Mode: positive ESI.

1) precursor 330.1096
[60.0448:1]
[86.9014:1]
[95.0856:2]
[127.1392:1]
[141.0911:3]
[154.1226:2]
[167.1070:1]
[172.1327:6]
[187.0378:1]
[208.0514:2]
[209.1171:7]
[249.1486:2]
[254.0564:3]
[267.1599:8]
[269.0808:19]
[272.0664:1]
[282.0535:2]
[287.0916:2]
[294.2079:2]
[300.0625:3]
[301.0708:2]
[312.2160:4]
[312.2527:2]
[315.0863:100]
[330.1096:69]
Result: Likely metal adduct ion. Confidence 0.59. It comes off at 175 s.

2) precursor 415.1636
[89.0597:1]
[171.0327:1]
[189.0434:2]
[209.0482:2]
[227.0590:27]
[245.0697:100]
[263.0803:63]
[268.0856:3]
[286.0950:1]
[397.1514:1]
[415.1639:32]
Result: No annotation. It comes off at 176 s.

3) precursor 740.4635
[73.0652:3]
[87.0442:16] (C4H7O2+)
[89.0598:100] (C4H9O2+ from *CCOCCO)
[107.0704:3]
[113.0602:1]
[117.0907:2]
[131.0704:3]
[133.0859:54] (C6H13O3+ from *CCOCCOCCO)
[175.0957:2]
[177.1122:13] (C8H17O4+ from *CCOCCOCCOCCO)
[542.3582:1]
Result: [M+NH4]+ of C32H66O17, probably HO-PEG16-OH, OCCOCCOCCOCCOCCOCCOCCOCCOCCOCCOCCOCCOCCOCCOCCOCCO. Likely class: Organooxygen compounds. Confidence 0.84. It comes off at 177 s.
Chance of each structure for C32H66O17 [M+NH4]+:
  HO-PEG16-OH, OCCOCCOCCOCCOCCOCCOCCOCCOCCOCCOCCOCCOCCOCCOCCOCCO (84%)
  not listed (16%)

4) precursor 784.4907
[73.0649:3]
[80.8682:3]
[84.8970:3]
[87.0444:19] (C4H7O2+)
[89.0599:100] (C4H9O2+ from *CCOCCO)
[93.0702:3]
[94.0716:3]
[97.0958:3]
[107.0703:3]
[117.0910:4]
[130.9312:3]
[131.0703:6] (C6H11O3+)
[133.0860:48] (C6H13O3+ from *CCOCCOCCO)
[175.0967:3]
[177.1125:10] (C8H17O4+ from *CCOCCOCCOCCO)
[273.7506:3]
[319.6974:3]
[341.1026:3]
[347.9912:3]
Result: [M+NH4]+ of C34H70O18, probably HO-PEG17-OH, OCCOCCOCCOCCOCCOCCOCCOCCOCCOCCOCCOCCOCCOCCOCCOCCOCCO. Confidence 0.87. It comes off at 181 s.
Chance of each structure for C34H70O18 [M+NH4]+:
  HO-PEG17-OH, OCCOCCOCCOCCOCCOCCOCCOCCOCCOCCOCCOCCOCCOCCOCCOCCOCCO (87%)
  not listed (13%)

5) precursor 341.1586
[71.0493:1]
[81.0701:1]
[93.0697:1]
[95.0491:1]
[99.0439:1]
[107.0490:1]
[109.0285:4] (C6H5O2+)
[123.0804:1]
[131.0491:1]
[137.0595:2]
[139.0388:2]
[139.0734:1]
[141.0547:9] (C7H9O3+)
[153.0548:5] (C8H9O3+ loss of C9H16O4)
[155.0339:3]
[167.0701:6] (C9H11O3+ loss of C8H14O4)
[169.0495:100] (C8H9O4+ loss of C9H16O3)
[170.0573:74] (C8H10O4+•)
[171.0648:3]
[177.0549:2]
[207.0655:2]
[213.0909:2]
[245.1171:3]
[267.1551:3]
[273.1114:2]
[291.1263:3]
[305.1410:3]
[341.1568:15] (precursor)
Result: Tentative composition C17H25O7+. Another ion of the same compound would help confirm this. Confidence 0.61. It comes off at 182 s.

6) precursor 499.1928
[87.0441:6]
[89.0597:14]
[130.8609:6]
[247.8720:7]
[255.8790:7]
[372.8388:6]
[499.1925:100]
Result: Tentative composition C25H32NaO9+. This scan alone may not settle the call. It comes off at 183 s.

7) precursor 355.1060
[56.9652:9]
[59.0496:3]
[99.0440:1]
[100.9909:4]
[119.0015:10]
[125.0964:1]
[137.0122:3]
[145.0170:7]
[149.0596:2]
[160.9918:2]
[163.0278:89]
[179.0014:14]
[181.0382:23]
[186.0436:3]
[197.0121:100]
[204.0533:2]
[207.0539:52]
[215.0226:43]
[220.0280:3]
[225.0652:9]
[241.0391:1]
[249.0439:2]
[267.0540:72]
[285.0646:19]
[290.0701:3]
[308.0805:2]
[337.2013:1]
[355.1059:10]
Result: Likely metal adduct ion. Confidence 0.88. It comes off at 185 s.

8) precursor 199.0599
[56.9654:3]
[74.0967:2]
[79.0544:6] (C6H7+ loss of C3H4O5)
[81.0701:2]
[85.0287:6] (C4H5O2+ loss of C5H6O3)
[93.0699:4]
[95.0491:24] (C6H7O+ loss of C3H4O4)
[95.0854:2]
[97.0648:3]
[107.0854:1]
[109.0649:2]
[111.0805:2]
[121.0281:2]
[121.0651:5] (C8H9O+ loss of CH2O4)
[123.0441:17] (C7H7O2+ loss of C2H4O3)
[125.0234:2]
[135.0808:2]
[139.0752:4]
[140.0467:100] (C7H8O3+•)
[143.0858:2]
[155.0703:19] (C8H11O3+ loss of CO2)
[157.1013:4]
[167.0339:3]
[171.1169:2]
[176.0315:1]
[181.0501:5] (C9H9O4+ loss of H2O)
[181.0859:2]
[199.0618:3] (precursor)
Result: [M+H]+ of C9H10O5, probably Syringic acid, COc1cc(C(=O)O)cc(OC)c1O. Confidence 0.79. It comes off at 187 s.
Chance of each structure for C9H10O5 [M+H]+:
  Syringic acid, COc1cc(C(=O)O)cc(OC)c1O (79%)
  not listed (21%)

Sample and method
Species: Homo sapiens
MS platform: Q Exactive
Material: skin swab
Time: day 34
Treatment: bacteriophage therapy with antibiotics
Clinical group: Staphylococcus aureus device infection
Extract: ethanol-water (1:1)
Method: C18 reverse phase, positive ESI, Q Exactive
Study: Bacteriophage
Keywords: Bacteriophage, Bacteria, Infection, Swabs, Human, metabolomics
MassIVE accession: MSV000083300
